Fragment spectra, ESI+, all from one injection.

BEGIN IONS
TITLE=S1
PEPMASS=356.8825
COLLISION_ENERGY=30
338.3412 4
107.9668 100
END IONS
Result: Likely inorganic or metal-containing ion. (p = 0.65). Eluted at 17.5 min.

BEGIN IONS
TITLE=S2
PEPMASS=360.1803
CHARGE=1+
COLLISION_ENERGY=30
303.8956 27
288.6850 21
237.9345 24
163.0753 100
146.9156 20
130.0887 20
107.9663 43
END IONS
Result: Best ion formula, uncertain: C20H26NO5+. Some main peaks are unassigned, so the spectrum may be mixed. Eluted at 17.9 min.

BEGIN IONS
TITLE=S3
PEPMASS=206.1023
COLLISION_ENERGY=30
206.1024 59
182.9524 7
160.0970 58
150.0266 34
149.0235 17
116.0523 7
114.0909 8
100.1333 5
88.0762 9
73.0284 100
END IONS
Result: C8H16NO5+; most likely C8H15NO5 as [M+H]+. No structure assigned. Class: Carboxylic acids and derivatives. (p = 0.86). Eluted at 18.2 min.
Possible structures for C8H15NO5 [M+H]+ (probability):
- O=COCCN(CCO)CCOC=O (in silico): 0.12
- other: 0.88
Peaks:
- m/z 73.0284 C3H5O2+
- m/z 88.0762 C4H10NO+
- m/z 114.0909 C6H12NO+ (loss of C2H4O4)
- m/z 160.0970 C7H14NO3+ (loss of CH2O2)
- m/z 206.1024 C8H16NO5+ (precursor)

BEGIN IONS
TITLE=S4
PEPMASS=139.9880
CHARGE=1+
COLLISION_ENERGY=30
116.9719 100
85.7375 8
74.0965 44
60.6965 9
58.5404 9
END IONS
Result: Likely inorganic or metal-containing ion. (p = 0.80). Eluted at 17.6 min.

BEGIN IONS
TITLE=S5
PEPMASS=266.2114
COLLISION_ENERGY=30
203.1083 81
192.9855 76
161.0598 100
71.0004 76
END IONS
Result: Best ion formula, uncertain: C16H28NO2+. Eluted at 17.3 min.

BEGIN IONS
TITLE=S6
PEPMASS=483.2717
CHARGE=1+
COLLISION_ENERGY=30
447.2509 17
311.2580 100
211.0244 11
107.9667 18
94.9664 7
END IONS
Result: C22H44O9P+; most likely C22H43O9P as [M+H]+. No structure assigned. Class: Glycerophospholipids. A better scan would help confirm this. (p = 0.91). Eluted at 17.9 min.
Peaks:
- m/z 211.0244 C9H7O6+
- m/z 311.2580 C19H35O3+
- m/z 447.2509 C22H40O7P+ (loss of 2 H2O)

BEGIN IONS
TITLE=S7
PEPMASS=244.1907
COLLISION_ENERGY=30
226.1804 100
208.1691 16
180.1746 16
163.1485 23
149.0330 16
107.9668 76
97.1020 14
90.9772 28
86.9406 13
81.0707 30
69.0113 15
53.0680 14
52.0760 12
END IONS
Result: C13H26NO3+; most likely C13H25NO3 as [M+H]+. No structure assigned. (p = 0.71). Eluted at 17.8 min.
Possible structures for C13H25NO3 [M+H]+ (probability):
- N-Undecanoylglycine, CCCCCCCCCCC(=O)NCC(=O)O: 0.04
- 12-formamidododecanoic acid, O=CNCCCCCCCCCCCC(=O)O: 0.04
- 13-amino-13-oxotridecanoic acid, NC(=O)CCCCCCCCCCCC(=O)O (in silico): 0.04
- other: 0.88
Peaks:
- m/z 81.0707 C6H9+
- m/z 97.1020 C7H13+
- m/z 163.1485 C12H19+ (loss of CH7NO3)
- m/z 180.1746 C12H22N+ (loss of CH2O2 + H2O)
- m/z 208.1691 C13H22NO+ (loss of 2 H2O)
- m/z 226.1804 C13H24NO2+ (loss of H2O)

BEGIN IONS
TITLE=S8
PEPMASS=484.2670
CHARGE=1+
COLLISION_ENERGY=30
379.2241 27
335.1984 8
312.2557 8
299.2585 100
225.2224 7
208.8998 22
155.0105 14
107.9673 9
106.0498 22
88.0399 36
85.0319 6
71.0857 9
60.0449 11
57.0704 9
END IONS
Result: A weak lead: LPS 15:0, C21H42NO9P, [M+H]+. (p = 0.57). Eluted at 17.4 min.
Peaks:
- m/z 57.0704 C4H9+
- m/z 60.0449 C2H6NO+
- m/z 71.0857 C5H11+
- m/z 88.0399 C3H6NO2+
- m/z 106.0498 C3H8NO3+
- m/z 155.0105 C3H8O5P+
- m/z 225.2224 C15H29O+
- m/z 299.2585 C18H35O3+
- m/z 335.1984 C16H32O5P+
- m/z 379.2241 C18H36O6P+

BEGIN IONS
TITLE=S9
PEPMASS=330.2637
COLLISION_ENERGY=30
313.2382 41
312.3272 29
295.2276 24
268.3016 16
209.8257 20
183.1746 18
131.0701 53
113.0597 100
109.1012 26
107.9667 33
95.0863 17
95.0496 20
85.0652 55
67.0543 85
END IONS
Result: C18H36NO4+; most likely C18H32O4 as [M+NH4]+. No structure assigned. (p = 0.88). Eluted at 17.9 min.
Peaks:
- m/z 67.0543 C5H7+
- m/z 85.0652 C5H9O+
- m/z 95.0496 C6H7O+
- m/z 95.0863 C7H11+
- m/z 109.1012 C8H13+
- m/z 113.0597 C6H9O2+
- m/z 131.0701 C6H11O3+
- m/z 183.1746 C12H23O+
- m/z 295.2276 C18H31O3+ (loss of H2O + NH3)
- m/z 313.2382 C18H33O4+ (loss of NH3)

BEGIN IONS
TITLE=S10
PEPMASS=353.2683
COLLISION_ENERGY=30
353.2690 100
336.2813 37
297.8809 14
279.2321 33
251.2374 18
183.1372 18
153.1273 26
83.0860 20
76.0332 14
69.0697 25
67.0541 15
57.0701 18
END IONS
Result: Best ion formula, uncertain: C21H37O4+. A better scan would help confirm this. (p = 0.69). Eluted at 17.8 min.
Peaks:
- m/z 57.0701 C4H9+
- m/z 67.0541 C5H7+
- m/z 69.0697 C5H9+
- m/z 83.0860 C6H11+
- m/z 153.1273 C10H17O+
- m/z 183.1372 C11H19O2+
- m/z 251.2374 C17H31O+
- m/z 279.2321 C18H31O2+ (loss of C3H6O2)
- m/z 353.2690 C21H37O4+ (precursor)

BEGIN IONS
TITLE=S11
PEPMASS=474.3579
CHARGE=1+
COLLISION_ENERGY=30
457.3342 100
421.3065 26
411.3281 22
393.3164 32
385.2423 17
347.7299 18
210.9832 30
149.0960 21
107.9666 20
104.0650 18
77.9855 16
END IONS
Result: Ion formula C29H48NO4+; adduct and structure open. A better scan would help confirm this. Eluted at 17.5 min.

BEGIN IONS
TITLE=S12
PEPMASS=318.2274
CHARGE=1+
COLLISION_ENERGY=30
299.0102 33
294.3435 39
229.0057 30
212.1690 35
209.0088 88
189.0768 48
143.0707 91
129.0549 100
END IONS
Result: Best ion formula, uncertain: C16H32NO5+. (p = 0.51). Eluted at 18.1 min.
Peaks:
- m/z 129.0549 C6H9O3+
- m/z 143.0707 C7H11O3+
- m/z 189.0768 C8H13O5+

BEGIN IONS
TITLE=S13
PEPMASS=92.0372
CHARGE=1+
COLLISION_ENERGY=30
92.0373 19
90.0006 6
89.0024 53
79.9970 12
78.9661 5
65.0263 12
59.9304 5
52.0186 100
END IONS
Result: Neutral losses: HCN to 65.0263. Small ions: 52.0186 C3H2N+. Eluted at 18.1 min.

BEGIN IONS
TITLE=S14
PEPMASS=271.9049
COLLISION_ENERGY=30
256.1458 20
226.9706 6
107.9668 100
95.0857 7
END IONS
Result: Likely inorganic or metal-containing ion. (p = 0.65) The spectrum may be mixed. Eluted at 17.6 min.

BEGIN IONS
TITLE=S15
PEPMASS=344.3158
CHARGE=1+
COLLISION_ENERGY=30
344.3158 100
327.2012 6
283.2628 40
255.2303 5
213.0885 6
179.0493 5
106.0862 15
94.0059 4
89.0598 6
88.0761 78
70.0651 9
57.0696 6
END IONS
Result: [M+H]+ of C20H41NO3; a weak lead is N,N-bis(2-hydroxyethyl)hexadecanamide, CCCCCCCCCCCCCCCC(=O)N(CCO)CCO or something close to it. Class: Fatty Acyls. (p = 0.64). Eluted at 17.6 min.
Possible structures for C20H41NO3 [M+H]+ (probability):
- N,N-bis(2-hydroxyethyl)hexadecanamide, CCCCCCCCCCCCCCCC(=O)N(CCO)CCO: 0.64
- 2-(2-hydroxyethylamino)ethyl hexadecanoate, CCCCCCCCCCCCCCCC(=O)OCCNCCO (in silico): 0.04
- other: 0.32
Peaks:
- m/z 57.0696 C4H9+
- m/z 70.0651 C4H8N+
- m/z 88.0761 C4H10NO+
- m/z 106.0862 C4H12NO2+
- m/z 283.2628 C18H35O2+ (loss of C2H7NO)
- m/z 344.3158 C20H42NO3+ (precursor)

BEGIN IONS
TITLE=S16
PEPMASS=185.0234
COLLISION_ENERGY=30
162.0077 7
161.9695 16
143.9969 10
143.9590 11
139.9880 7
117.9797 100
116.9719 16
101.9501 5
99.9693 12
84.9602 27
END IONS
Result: Likely inorganic or metal-containing ion. (p = 0.80) The spectrum may be mixed. Eluted at 17.6 min.

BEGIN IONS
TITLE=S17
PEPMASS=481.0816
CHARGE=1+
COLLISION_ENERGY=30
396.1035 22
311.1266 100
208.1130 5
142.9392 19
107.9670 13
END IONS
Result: Tentative formulas, best first: C23H23FKN2O2S2+ (score 0.16, explains 100%). Eluted at 17.3 min.

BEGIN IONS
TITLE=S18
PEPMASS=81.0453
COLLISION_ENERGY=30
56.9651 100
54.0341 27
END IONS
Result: Small ions: 54.0341 C3H4N+. The spectrum may be mixed. Eluted at 17.7 min.

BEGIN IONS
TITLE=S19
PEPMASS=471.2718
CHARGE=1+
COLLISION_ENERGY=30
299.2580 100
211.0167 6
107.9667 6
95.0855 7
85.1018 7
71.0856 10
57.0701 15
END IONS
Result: Likely the lipid LPG 15:0 (C21H43O9P, [M+H]+). (p = 0.78). Eluted at 18.0 min.
Peaks:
- m/z 57.0701 C4H9+
- m/z 71.0856 C5H11+
- m/z 85.1018 C6H13+
- m/z 95.0855 C7H11+
- m/z 299.2580 C18H35O3+

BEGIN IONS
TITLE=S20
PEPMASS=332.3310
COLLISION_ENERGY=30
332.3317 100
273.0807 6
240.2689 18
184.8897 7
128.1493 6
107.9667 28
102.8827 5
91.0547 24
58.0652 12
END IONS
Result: Benzyl-dimethyl-tetradecylammonium, CCCCCCCCCCCCCC[N+](C)(C)Cc1ccccc1 or a close isomer (C23H42N, [M]+). Class: Benzene and substituted derivatives. (p = 0.91). Eluted at 17.7 min.
Possible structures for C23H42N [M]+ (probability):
- Benzyl-dimethyl-tetradecylammonium, CCCCCCCCCCCCCC[N+](C)(C)Cc1ccccc1: 0.91
- other: 0.09
Peaks:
- m/z 58.0652 C3H8N+
- m/z 91.0547 C7H7+
- m/z 240.2689 C16H34N+ (loss of C7H8)
- m/z 332.3317 C23H42N+ (precursor)

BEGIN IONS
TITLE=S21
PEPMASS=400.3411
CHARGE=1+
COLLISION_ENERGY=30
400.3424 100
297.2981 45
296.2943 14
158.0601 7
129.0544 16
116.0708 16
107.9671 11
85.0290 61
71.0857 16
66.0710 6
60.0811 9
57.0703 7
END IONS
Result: Best ion formula, uncertain: C23H46NO4+. Class: Fatty Acyls. (p = 0.84). Eluted at 17.7 min.
Peaks:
- m/z 57.0703 C4H9+
- m/z 60.0811 C3H10N+
- m/z 71.0857 C5H11+
- m/z 85.0290 C4H5O2+
- m/z 116.0708 C5H10NO2+
- m/z 129.0544 C6H9O3+
- m/z 296.2943 C19H38NO+
- m/z 400.3424 C23H46NO4+ (precursor)

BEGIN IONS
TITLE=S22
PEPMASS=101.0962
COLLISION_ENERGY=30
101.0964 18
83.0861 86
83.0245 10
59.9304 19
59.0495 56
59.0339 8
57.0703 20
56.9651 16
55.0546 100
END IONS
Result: C6H13O+; most likely C6H12O as [M+H]+. No structure assigned. (p = 0.89) The spectrum may be mixed. Eluted at 17.6 min.
Possible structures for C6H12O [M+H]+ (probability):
- Methyl isobutyl ketone, CC(=O)CC(C)C: 0.34
- 3-Hexen-1-ol, CCC=CCCO: 0.03
- Ethyl isopropyl ketone, CCC(=O)C(C)C: 0.03
- other: 0.60
Peaks:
- m/z 55.0546 C4H7+ (loss of C2H6O)
- m/z 57.0703 C4H9+ (loss of C2H4O)
- m/z 59.0495 C3H7O+ (loss of C3H6)
- m/z 83.0861 C6H11+ (loss of H2O)
- m/z 101.0964 C6H13O+ (precursor)

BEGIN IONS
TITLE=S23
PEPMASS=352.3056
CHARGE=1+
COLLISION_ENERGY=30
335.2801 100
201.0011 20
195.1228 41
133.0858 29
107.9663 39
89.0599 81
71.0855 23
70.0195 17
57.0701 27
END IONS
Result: [M+NH4]+ of C18H38O5; a weak lead is 2-[2-[2-(2-decoxyethoxy)ethoxy]ethoxy]ethanol, CCCCCCCCCCOCCOCCOCCOCCO or something close to it. Class: Organooxygen compounds. (p = 0.62). Eluted at 17.9 min.
Possible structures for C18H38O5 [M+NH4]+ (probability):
- 2-[2-[2-(2-decoxyethoxy)ethoxy]ethoxy]ethanol, CCCCCCCCCCOCCOCCOCCOCCO: 0.62
- 2-[2-[2-[2-(8-methylnonoxy)ethoxy]ethoxy]ethoxy]ethanol, CC(C)CCCCCCCOCCOCCOCCOCCO: 0.03
- other: 0.35
Peaks:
- m/z 57.0701 C4H9+
- m/z 71.0855 C5H11+
- m/z 195.1228 C8H19O5+
- m/z 335.2801 C18H39O5+ (loss of NH3)

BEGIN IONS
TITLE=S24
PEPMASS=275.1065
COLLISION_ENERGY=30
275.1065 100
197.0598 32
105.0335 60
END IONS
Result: Best ion formula, uncertain: C19H15O2+. Class: Benzene and substituted derivatives. (p = 0.83). Eluted at 18.0 min.
Possible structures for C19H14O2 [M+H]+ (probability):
- [4-(4-hydroxyphenyl)phenyl]-phenylmethanone, O=C(c1ccccc1)c1ccc(-c2ccc(O)cc2)cc1: 0.13
- 9-phenylxanthen-9-ol, OC1(c2ccccc2)c2ccccc2Oc2ccccc21: 0.09
- other: 0.78
Peaks:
- m/z 105.0335 C7H5O+
- m/z 197.0598 C13H9O2+ (loss of C6H6)
- m/z 275.1065 C19H15O2+ (precursor)

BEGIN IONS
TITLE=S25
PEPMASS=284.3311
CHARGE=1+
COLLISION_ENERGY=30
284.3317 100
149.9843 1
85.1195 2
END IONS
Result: Ion formula C19H42N+; adduct and structure open. A better scan would help confirm this. Eluted at 17.8 min.

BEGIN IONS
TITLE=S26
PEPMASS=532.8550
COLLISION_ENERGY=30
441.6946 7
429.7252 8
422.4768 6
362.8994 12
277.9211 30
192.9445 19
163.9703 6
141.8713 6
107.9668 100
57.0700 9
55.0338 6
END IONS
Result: Likely inorganic or metal-containing ion. (p = 0.80). Eluted at 18.2 min.

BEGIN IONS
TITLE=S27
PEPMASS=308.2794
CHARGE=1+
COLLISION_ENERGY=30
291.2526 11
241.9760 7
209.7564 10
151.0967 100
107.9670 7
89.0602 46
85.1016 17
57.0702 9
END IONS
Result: [M+NH4]+ of C16H34O4; a weak lead is 2-[2-(2-decoxyethoxy)ethoxy]ethanol, CCCCCCCCCCOCCOCCOCCO or something close to it. Class: Organooxygen compounds. (p = 0.53). Eluted at 17.8 min.
Possible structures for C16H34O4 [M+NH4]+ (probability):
- 2-[2-(2-decoxyethoxy)ethoxy]ethanol, CCCCCCCCCCOCCOCCOCCO: 0.53
- 2-[2-[2-(8-methylnonoxy)ethoxy]ethoxy]ethanol, CC(C)CCCCCCCOCCOCCOCCO: 0.11
- other: 0.36
Peaks:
- m/z 57.0702 C4H9+
- m/z 85.1016 C6H13+
- m/z 151.0967 C6H15O4+
- m/z 291.2526 C16H35O4+ (loss of NH3)

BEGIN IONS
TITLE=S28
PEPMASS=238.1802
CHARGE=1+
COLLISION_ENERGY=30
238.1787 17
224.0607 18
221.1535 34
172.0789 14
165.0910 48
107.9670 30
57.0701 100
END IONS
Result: [M+NH4]+ of C14H20O2; best candidate, uncertain: 2,6-Di-tert-butyl-1,4-benzoquinone, CC(C)(C)C1=CC(=O)C=C(C(C)(C)C)C1=O. (p = 0.59). Eluted at 17.3 min.
Possible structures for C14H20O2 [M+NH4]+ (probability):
- 2,6-Di-tert-butyl-1,4-benzoquinone, CC(C)(C)C1=CC(=O)C=C(C(C)(C)C)C1=O: 0.59
- CC(C)(C)C1=CC(=O)C(C(C)(C)C)=CC1=O: 0.12
- other: 0.29
Peaks:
- m/z 57.0701 C4H9+
- m/z 165.0910 C10H13O2+ (loss of C4H11N)
- m/z 221.1535 C14H21O2+ (loss of NH3)
- m/z 238.1787 C14H24NO2+ (precursor)

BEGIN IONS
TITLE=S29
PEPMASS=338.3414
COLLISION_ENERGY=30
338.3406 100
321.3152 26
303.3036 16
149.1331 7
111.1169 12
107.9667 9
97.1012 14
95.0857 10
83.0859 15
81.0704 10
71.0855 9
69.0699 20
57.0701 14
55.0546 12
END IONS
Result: A weak lead: FA 22:1 amide, C22H43NO, [M+H]+. (p = 0.55). Eluted at 17.9 min.
Peaks:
- m/z 55.0546 C4H7+
- m/z 57.0701 C4H9+
- m/z 69.0699 C5H9+
- m/z 71.0855 C5H11+
- m/z 81.0704 C6H9+
- m/z 83.0859 C6H11+
- m/z 95.0857 C7H11+
- m/z 97.1012 C7H13+
- m/z 111.1169 C8H15+
- m/z 149.1331 C11H17+
- m/z 321.3152 C22H41O+ (loss of NH3)
- m/z 338.3406 C22H44NO+ (precursor)

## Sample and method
MS platform: Thermo Q Exactive Orbitrap
Sample: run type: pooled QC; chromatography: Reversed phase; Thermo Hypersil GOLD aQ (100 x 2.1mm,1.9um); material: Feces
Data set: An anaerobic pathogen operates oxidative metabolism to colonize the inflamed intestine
